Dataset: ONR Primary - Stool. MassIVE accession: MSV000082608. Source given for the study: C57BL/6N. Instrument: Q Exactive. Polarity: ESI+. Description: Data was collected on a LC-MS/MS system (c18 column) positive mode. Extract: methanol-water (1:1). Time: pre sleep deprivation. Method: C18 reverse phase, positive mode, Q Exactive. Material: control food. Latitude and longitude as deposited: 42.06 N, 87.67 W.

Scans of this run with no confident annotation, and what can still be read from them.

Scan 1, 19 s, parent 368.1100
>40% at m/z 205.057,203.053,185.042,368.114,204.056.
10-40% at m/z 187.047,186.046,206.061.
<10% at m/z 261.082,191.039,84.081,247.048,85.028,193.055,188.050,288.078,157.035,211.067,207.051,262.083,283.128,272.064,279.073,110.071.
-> Small ions: 85.028 C4H5O2+, 84.081 C5H10N+.

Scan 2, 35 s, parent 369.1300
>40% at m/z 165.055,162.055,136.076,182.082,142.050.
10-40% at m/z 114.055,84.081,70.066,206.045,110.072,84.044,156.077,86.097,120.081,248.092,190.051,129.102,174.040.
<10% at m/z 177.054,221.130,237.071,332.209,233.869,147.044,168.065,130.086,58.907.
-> Small ions: 142.050 C6H8NO3+, 136.076 C8H10NO+, 130.086 C6H12NO2+, 129.102 C6H13N2O+, 120.081 C8H10N+, 114.055 C5H8NO2+, 86.097 C5H12N+, 84.081 C5H10N+, 84.044 C4H6NO+, 70.066 C4H8N+. Ranked ion formulas (unconfirmed): C17H17N6O4+, score 0.15.

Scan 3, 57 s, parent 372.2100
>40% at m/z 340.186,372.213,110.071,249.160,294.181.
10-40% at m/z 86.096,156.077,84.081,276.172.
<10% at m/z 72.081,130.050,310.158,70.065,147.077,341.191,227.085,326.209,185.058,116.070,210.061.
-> Tentative composition C17H30N3O6+.
Annotated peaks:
  372.213 C17H30N3O6+ precursor
  340.186 C16H26N3O5+ (CH4O lost)
  294.181 C15H24N3O3+ (C2H6O3 lost)
  249.160 C14H21N2O2+
  156.077 C6H10N3O2+
  147.077 C5H11N2O3+
  130.050 C5H8NO3+
  116.070 C5H10NO2+
  110.071 C5H8N3+
  86.096 C5H12N+
  84.081 C5H10N+
  72.081 C4H10N+
  70.065 C4H8N+

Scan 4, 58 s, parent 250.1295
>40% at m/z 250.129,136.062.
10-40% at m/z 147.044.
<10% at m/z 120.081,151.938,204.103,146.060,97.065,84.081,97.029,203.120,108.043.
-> Likely formula C11H15N5O2 ([M+H]+, ion C11H16N5O2+).
Annotated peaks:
  250.129 C11H16N5O2+ precursor
  146.060 C9H8NO+
  136.062 C5H6N5+
  120.081 C8H10N+
  97.065 C6H9O+
  84.081 C5H10N+

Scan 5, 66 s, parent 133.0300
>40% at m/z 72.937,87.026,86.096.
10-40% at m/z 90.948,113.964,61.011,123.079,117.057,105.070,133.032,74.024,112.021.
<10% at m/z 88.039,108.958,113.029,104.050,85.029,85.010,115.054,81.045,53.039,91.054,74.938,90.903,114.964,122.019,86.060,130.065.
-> Small ions: 85.029 C4H5O2+.

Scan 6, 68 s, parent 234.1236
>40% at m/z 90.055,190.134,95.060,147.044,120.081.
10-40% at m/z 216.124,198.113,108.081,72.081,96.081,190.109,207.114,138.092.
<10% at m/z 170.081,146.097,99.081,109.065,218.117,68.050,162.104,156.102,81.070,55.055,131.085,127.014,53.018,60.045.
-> Tentative composition C12H16N3O2+. This spectrum alone may not be enough to confirm it.
Structure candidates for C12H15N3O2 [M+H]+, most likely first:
  Cc1ccc(C)n1C(Cc1cnc[nH]1)C(=O)O: 0.22
  Cc1cc(C(=O)O)c(C)n1CCc1cnc[nH]1: 0.07
  none of these: 0.71
Annotated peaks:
  190.134 C11H16N3+ (CO2 lost)
  156.102 C8H14NO2+ (C4H2N2 lost)
  147.044 C9H7O2+ (C3H9N3 lost)
  146.097 C10H12N+ (C2H4N2O2 lost)
  138.092 C8H12NO+ (C4H4N2O lost)
  131.085 C10H11+
  120.081 C8H10N+
  109.065 C7H9O+
  108.081 C7H10N+
  99.081 C6H11O+
  96.081 C6H10N+
  95.060 C5H7N2+
  90.055 C3H8NO2+
  81.070 C6H9+
  72.081 C4H10N+
  68.050 C4H6N+
  55.055 C4H7+

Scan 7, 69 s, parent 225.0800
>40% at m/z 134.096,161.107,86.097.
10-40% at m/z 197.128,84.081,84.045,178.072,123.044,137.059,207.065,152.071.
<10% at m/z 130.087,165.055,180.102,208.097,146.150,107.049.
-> Small ions: 161.107 C10H13N2+, 134.096 C9H12N+, 107.049 C7H7O+, 86.097 C5H12N+, 84.081 C5H10N+, 84.045 C4H6NO+.

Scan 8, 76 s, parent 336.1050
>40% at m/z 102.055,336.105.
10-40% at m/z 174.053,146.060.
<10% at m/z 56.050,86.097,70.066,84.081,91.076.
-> Mass differences fit C6H10O5 to 174.053. Ranked ion formulas (unconfirmed): C14H19NNaO7+, score 0.51. If right, neutral C14H19NO7, [M+Na]+. Under C14H19NNaO7+: assigned ions: 174.053 C8H9NNaO2+, 146.060 C9H8NO+, 102.055 C4H8NO2+, 91.076 C4H11O2+, 86.097 C5H12N+, 84.081 C5H10N+, 70.066 C4H8N+, 56.050 C3H6N+.

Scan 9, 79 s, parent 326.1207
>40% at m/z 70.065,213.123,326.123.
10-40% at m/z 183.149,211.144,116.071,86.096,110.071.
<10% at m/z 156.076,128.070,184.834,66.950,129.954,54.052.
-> Small ions: 156.076 C6H10N3O2+, 116.071 C5H10NO2+, 110.071 C5H8N3+, 86.096 C5H12N+, 70.065 C4H8N+.

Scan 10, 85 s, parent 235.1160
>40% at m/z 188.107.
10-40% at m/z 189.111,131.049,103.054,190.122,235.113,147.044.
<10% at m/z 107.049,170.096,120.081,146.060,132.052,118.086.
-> Ion formula C13H16NO3+; adduct and structure open. What was isolated is the M+1 isotope of that ion.

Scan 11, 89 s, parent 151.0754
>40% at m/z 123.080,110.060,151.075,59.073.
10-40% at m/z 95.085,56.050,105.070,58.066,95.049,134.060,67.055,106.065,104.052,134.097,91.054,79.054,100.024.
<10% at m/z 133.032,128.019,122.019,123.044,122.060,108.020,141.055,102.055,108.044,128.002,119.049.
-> Ion formula C9H11O2+; adduct and structure open.

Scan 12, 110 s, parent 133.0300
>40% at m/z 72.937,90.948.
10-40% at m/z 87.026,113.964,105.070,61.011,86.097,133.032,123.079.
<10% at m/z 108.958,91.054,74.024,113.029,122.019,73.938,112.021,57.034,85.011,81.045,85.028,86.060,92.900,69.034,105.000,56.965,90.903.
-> Unknown.

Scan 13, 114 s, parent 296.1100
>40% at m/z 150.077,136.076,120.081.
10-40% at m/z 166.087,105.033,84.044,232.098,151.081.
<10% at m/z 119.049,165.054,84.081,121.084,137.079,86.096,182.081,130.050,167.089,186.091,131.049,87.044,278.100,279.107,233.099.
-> Small ions: 166.087 C9H12NO2+, 150.077 C6H8N5+, 136.076 C8H10NO+, 120.081 C8H10N+, 84.044 C4H6NO+.

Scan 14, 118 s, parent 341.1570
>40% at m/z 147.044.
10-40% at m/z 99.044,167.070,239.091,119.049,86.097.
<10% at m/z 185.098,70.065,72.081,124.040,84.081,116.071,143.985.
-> Small ions: 124.040 C6H6NO2+, 99.044 C5H7O2+, 86.097 C5H12N+, 84.081 C5H10N+, 72.081 C4H10N+, 70.065 C4H8N+.

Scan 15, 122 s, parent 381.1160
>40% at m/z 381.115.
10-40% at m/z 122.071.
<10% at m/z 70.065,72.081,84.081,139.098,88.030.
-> Small ions: 139.098 C6H11N4+, 122.071 C6H8N3+, 84.081 C5H10N+, 72.081 C4H10N+, 70.065 C4H8N+. Ranked ion formulas (unconfirmed): C23H17N4S+, score 0.34; C12H22N4O8P+, score 0.09.

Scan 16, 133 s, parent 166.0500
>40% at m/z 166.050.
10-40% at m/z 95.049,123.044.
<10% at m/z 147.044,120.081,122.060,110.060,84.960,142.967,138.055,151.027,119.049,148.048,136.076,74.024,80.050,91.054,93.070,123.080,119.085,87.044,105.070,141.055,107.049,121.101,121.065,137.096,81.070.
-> Tentative composition C8H8NO3+. Possibly formed in the source.
Annotated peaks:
  166.050 C8H8NO3+ precursor
  151.027 C7H5NO3+•
  138.055 C7H8NO2+ (CO lost)
  123.044 C7H7O2+ (HNCO lost)
  122.060 C7H8NO+ (CO2 lost)
  110.060 C6H8NO+ (C2O2 lost)
  107.049 C7H7O+ (CHNO2 lost)
  95.049 C6H7O+ (C2HNO2 lost)
  91.054 C7H7+ (CHNO3 lost)
  80.050 C5H6N+ (C3H2O3 lost)
  74.024 C2H4NO2+ (C6H4O lost)

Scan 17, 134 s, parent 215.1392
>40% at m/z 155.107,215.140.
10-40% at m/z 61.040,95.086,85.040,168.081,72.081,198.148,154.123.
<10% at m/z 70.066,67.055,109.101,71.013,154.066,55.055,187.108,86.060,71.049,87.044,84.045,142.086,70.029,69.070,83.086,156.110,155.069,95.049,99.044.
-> Tentatively Dethiobiotin, CC1NC(=O)NC1CCCCCC(=O)O (C10H18N2O3, [M+H]+).
Structure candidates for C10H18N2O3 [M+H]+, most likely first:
  Dethiobiotin, CC1NC(=O)NC1CCCCCC(=O)O: 0.56
  none of these: 0.44
Annotated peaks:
  215.140 C10H19N2O3+ precursor
  187.108 C8H15N2O3+ (C2H4 lost)
  155.107 C9H15O2+ (CH4N2O lost)
  154.123 C9H16NO+ (CH3NO2 lost)
  142.086 C7H12NO2+ (C3H7NO lost)
  109.101 C8H13+
  95.086 C7H11+
  86.060 C4H8NO+
  85.040 C3H5N2O+
  84.045 C4H6NO+
  72.081 C4H10N+
  71.049 C4H7O+
  71.013 C3H3O2+
  70.066 C4H8N+
  67.055 C5H7+
  55.055 C4H7+

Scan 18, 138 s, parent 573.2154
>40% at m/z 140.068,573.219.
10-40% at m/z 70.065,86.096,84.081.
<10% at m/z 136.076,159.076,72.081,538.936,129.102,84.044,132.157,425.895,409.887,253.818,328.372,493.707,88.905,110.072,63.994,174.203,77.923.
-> Small ions: 159.076 C6H11N2O3+, 136.076 C8H10NO+, 129.102 C6H13N2O+, 86.096 C5H12N+, 84.081 C5H10N+, 84.044 C4H6NO+, 72.081 C4H10N+, 70.065 C4H8N+.

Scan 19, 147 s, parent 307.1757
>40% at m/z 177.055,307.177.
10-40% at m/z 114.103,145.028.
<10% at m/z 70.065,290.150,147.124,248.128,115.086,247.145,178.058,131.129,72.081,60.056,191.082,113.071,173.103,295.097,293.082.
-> Likely formula C15H22N4O3 ([M+H]+, ion C15H23N4O3+). Likely class: Cinnamic acids and derivatives.
Structure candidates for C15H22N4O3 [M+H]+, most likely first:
  Feruloyl agmatine, COc1cc(C=CC(=O)NCCCCNC(=N)N)ccc1O: 0.30
  none of these: 0.70
Annotated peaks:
  307.177 C15H23N4O3+ precursor
  290.150 C15H20N3O3+ (NH3 lost)
  248.128 C14H18NO3+ (CH5N3 lost)
  247.145 C14H19N2O2+ (CH4N2O lost)
  177.055 C10H9O3+
  147.124 C5H15N4O+
  145.028 C9H5O2+
  131.129 C5H15N4+
  115.086 C5H11N2O+
  114.103 C5H12N3+
  70.065 C4H8N+
